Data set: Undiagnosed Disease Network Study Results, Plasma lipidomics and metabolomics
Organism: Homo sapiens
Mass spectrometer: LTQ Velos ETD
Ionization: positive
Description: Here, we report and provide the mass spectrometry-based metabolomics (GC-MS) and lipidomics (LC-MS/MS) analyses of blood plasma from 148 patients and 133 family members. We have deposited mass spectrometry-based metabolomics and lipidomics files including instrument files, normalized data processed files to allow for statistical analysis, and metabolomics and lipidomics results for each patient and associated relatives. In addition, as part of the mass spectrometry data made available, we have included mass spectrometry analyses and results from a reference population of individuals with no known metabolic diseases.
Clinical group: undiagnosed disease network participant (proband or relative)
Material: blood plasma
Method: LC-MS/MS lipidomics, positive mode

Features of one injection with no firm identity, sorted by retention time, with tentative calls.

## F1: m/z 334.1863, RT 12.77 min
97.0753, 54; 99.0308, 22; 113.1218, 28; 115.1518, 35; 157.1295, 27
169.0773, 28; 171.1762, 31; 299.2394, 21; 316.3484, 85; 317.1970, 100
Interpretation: Not annotated.

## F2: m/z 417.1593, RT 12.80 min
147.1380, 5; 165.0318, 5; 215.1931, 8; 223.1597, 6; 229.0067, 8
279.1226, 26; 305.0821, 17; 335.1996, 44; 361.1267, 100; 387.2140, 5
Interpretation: Best ion formula, uncertain: C19H31O6P2+. A better scan would help confirm this.

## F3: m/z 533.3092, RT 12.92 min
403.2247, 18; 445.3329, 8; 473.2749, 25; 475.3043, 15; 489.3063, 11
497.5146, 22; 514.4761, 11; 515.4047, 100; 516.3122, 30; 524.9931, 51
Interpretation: Best ion formula, uncertain: C30H45O8+. A better scan would help confirm this.

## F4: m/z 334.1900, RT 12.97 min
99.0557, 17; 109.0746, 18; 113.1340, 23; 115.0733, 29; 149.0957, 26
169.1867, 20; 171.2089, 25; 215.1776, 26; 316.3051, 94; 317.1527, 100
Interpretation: Low-mass fragments fit 99.0557 C4H7N2O+.

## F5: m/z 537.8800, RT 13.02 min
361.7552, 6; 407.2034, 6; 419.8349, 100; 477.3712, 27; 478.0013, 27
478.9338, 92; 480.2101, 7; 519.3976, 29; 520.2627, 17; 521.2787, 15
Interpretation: Reads as inorganic or metal-containing ion. A better scan would help confirm this.

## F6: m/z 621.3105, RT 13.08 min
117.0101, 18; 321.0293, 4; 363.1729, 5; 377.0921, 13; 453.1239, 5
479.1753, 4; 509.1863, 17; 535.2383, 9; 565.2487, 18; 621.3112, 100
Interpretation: C33H51O7P2+; most likely C33H50O7P2 as [M+H]+. No structure assigned. A better scan would help confirm this.
Assigned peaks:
  321.0293: C11H15O7P2+
  363.1729: C20H28O4P+
  377.0921: C15H23O7P2+
  453.1239: C21H27O7P2+
  479.1753: C24H33O6P2+
  509.1863: C25H35O7P2+
  535.2383: C28H41O6P2+ (C5H10O lost)
  565.2487: C29H43O7P2+ (C4H8 lost)
  621.3112: precursor
Ranked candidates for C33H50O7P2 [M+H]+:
  CC(C)(C)c1ccc(OP2OCC3(CO2)COP(=O)(Oc2ccc(C(C)(C)C)cc2C(C)(C)C)OC3)c(C(C)(C)C)c1, p=0.29
  CC(C)(C)c1ccc(OP2(=O)OCC3(CO2)COP(=O)(c2ccc(C(C)(C)C)cc2C(C)(C)C)OC3)c(C(C)(C)C)c1 (in silico), p=0.03
  none of these, p=0.68

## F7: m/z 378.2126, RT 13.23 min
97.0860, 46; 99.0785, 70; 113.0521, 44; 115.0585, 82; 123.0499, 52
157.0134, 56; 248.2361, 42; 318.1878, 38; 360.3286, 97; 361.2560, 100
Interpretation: Best ion formula, uncertain: C17H32NO8+. A better scan would help confirm this.

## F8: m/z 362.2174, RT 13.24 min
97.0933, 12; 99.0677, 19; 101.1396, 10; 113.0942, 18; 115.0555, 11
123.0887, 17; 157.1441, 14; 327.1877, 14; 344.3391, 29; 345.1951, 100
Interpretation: Ion formula C17H32NO7+; adduct and structure open. A better scan would help confirm this.

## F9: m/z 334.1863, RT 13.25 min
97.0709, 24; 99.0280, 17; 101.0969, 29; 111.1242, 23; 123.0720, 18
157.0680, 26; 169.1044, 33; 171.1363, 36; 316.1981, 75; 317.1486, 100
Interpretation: Best ion formula, uncertain: C15H28NO7+. A better scan would help confirm this.

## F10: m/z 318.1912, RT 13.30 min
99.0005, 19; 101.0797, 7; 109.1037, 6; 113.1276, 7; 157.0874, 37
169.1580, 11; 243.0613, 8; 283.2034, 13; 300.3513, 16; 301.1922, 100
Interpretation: Ion formula C15H28NO6+; adduct and structure open. A better scan would help confirm this. Much of the strong signal is not assigned to this ion.

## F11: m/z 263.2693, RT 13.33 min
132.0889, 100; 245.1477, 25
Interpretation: Best ion formula, uncertain: C14H35N2O2+. A better scan would help confirm this.

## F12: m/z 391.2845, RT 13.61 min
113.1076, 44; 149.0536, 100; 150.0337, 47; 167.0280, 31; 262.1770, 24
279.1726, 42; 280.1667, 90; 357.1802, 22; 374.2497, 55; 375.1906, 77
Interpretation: Best ion formula, uncertain: C24H39O4+. A better scan would help confirm this. Much of the strong signal is not assigned to this ion.

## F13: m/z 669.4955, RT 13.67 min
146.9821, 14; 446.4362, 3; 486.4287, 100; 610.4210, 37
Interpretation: Tentatively the lipid SM 30:1;O2 (C35H71N2O6P, [M+Na]+).
Assigned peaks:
  146.9821: C2H5NaO4P+
  486.4287: C30H57NNaO2+
  610.4210: C32H62NNaO6P+ (C3H9N lost)

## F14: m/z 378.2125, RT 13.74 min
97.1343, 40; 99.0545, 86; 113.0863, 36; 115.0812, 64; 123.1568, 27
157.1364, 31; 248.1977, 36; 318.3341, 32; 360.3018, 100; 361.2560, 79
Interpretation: Best ion formula, uncertain: C17H32NO8+. A better scan would help confirm this.

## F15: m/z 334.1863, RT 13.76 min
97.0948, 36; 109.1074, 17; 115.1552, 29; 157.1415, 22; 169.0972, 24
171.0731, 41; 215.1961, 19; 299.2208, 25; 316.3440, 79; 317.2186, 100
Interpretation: Low-mass fragments fit 169.0972 C8H13N2O2+.

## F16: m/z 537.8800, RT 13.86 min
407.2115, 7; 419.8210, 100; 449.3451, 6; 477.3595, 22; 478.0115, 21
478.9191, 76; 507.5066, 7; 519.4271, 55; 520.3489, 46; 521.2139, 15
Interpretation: Reads as inorganic or metal-containing ion. A better scan would help confirm this.

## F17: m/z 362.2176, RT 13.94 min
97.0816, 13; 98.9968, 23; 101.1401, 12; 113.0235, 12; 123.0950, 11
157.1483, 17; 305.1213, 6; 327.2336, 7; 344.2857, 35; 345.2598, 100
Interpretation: Ion formula C17H32NO7+; adduct and structure open. A better scan would help confirm this.

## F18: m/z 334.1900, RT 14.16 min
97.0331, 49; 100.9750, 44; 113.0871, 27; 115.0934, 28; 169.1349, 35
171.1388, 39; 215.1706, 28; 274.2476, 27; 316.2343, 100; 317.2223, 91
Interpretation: Low-mass fragments fit 171.1388 C10H19O2+.

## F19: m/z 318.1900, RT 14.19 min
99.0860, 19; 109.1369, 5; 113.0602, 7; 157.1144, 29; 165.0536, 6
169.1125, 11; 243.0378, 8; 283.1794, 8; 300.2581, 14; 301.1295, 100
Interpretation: Ion formula C15H28NO6+; adduct and structure open. A better scan would help confirm this. Much of the strong signal is not assigned to this ion.

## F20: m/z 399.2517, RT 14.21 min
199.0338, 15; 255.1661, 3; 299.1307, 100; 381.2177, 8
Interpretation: Ion formula C18H40O7P+; adduct and structure open. A better scan would help confirm this. Much of the strong signal is not assigned to this ion.

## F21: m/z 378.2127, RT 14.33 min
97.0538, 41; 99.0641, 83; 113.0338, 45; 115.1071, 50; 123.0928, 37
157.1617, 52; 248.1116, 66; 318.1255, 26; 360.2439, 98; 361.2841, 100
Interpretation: No confident match or formula.

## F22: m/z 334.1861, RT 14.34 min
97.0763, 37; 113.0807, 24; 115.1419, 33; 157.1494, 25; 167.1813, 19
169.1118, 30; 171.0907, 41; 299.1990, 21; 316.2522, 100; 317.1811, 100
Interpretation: Low-mass fragments fit 97.0763 C5H9N2+.

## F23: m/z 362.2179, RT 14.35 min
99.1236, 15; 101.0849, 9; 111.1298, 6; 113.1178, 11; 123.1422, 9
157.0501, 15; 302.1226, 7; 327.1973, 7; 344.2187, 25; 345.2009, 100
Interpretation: Ion formula C17H32NO7+; adduct and structure open. A better scan would help confirm this.

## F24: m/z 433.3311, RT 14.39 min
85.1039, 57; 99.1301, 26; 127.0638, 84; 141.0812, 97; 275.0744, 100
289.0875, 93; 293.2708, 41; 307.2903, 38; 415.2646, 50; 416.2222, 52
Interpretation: Best ion formula, uncertain: C27H45O4+. A better scan would help confirm this. Much of the strong signal is not assigned to this ion.

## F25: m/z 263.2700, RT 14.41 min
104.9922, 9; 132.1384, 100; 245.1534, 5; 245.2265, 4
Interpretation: Best ion formula, uncertain: C14H35N2O2+.
Assigned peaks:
  132.1384: C7H18NO+

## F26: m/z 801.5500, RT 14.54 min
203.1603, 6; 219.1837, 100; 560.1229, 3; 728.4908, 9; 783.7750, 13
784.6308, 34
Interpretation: [M+NH4]+ of C48H69N3O6; a weak lead is Irganox 3114, CC(C)(C)c1cc(Cn2c(=O)n(Cc3cc(C(C)(C)C)c(O)c(C(C)(C)C)c3)c(=O)n(Cc3cc(C(C)(C)C)c(O)c(C(C)(C)C)c3)c2=O)cc(C(C)(C)C)c1O or something close to it. A better scan would help confirm this.
Assigned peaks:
  728.4908: C46H66NO6+ (C2H7N3 lost)
Ranked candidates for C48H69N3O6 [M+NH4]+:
  Irganox 3114, CC(C)(C)c1cc(Cn2c(=O)n(Cc3cc(C(C)(C)C)c(O)c(C(C)(C)C)c3)c(=O)n(Cc3cc(C(C)(C)C)c(O)c(C(C)(C)C)c3)c2=O)cc(C(C)(C)C)c1O, p=0.28
  none of these, p=0.72

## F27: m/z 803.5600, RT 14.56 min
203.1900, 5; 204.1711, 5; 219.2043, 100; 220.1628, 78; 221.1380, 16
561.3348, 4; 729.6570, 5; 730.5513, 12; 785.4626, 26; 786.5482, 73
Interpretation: Best ion formula, uncertain: C48H73N4O6+. What was isolated is the M+2 isotope of that ion.

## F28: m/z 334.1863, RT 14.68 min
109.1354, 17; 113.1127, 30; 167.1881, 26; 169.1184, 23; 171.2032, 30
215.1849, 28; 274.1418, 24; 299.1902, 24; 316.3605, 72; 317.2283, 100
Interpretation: Unassigned.

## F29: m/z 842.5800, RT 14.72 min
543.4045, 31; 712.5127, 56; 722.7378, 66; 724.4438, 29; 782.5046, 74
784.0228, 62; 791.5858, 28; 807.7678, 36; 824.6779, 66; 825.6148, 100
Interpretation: Best ion formula, uncertain: C50H76N5O6+. Another ion of the same compound would help confirm this.

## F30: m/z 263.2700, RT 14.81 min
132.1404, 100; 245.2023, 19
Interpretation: Best ion formula, uncertain: C14H35N2O2+. A better scan would help confirm this. Much of the strong signal is not assigned to this ion.

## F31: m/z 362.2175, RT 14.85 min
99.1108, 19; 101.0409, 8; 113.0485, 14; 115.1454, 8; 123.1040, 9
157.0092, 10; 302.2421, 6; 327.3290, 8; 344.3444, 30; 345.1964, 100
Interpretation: Ion formula C17H32NO7+; adduct and structure open. A better scan would help confirm this.

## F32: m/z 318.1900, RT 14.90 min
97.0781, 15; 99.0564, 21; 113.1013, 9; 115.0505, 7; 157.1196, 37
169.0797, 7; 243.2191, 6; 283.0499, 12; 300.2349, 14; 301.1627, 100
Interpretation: Ion formula C15H28NO6+; adduct and structure open. A better scan would help confirm this.

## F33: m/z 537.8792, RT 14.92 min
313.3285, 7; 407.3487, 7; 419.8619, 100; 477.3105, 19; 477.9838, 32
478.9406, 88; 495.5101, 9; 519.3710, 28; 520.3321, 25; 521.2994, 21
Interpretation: Reads as inorganic or metal-containing ion. A better scan would help confirm this.

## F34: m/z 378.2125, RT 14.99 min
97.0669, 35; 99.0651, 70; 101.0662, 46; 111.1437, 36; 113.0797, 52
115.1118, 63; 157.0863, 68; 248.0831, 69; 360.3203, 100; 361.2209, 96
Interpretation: Low-mass fragments fit 157.0863 C8H13O3+, 115.1118 C7H15O+.
